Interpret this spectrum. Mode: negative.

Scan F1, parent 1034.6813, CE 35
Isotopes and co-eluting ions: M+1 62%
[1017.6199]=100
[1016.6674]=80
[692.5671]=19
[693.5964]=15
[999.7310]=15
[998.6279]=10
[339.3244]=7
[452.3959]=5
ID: Ion formula probably C53H92N7O13-. A better scan would help confirm this. Some main peaks are unassigned, so the spectrum may be mixed. Observed at 105.0 min.

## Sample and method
Listed for the study as a whole: food metagenome, blank sample
Mass spectrometer: LTQ-FT (Thermo Fisher Scientific)
Sample metadata: organism: food metagenome; food: Natto
Project: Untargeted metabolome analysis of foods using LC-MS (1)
